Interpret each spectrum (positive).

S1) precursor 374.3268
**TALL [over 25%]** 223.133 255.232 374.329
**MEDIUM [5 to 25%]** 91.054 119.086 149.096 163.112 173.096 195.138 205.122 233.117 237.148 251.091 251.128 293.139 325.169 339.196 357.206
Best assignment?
Ion C21H44NO4+, likely [M]+ of C21H44NO4; structure open. RT 572 s.

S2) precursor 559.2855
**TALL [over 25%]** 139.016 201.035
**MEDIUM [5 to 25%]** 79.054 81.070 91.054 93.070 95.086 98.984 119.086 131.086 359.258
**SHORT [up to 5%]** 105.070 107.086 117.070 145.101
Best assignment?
Tentative composition C28H48O7PS+. Estimated probability 0.85. RT 570 s.
Assigned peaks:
- 79.054 = C6H7+
- 81.070 = C6H9+
- 91.054 = C7H7+
- 93.070 = C7H9+
- 95.086 = C7H11+
- 98.984 = H4O4P+
- 105.070 = C8H9+
- 107.086 = C8H11+
- 117.070 = C9H9+
- 119.086 = C9H11+
- 131.086 = C10H11+
- 139.016 = C3H8O4P+
- 145.101 = C11H13+
- 359.258 = C23H35O3+

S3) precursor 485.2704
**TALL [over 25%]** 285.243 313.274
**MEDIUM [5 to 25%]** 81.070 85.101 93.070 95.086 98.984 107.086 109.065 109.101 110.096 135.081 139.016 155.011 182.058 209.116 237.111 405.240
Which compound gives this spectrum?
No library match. Formula: undetermined. By mass alone: 135.081 C9H11O+, 110.096 C7H12N+, 109.101 C8H13+, 109.065 C7H9O+, 107.086 C8H11+, 95.086 C7H11+, 93.070 C7H9+, 85.101 C6H13+, 81.070 C6H9+. RT 571 s.

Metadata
Source given for the study: Ocean Environmental Samples
Acquired on: Q Exactive
Run details: method: Q Exactive LC-MS
Project: 220420 PlumesBlooms EnvMetabOrbi
Keywords: Ocean
Repository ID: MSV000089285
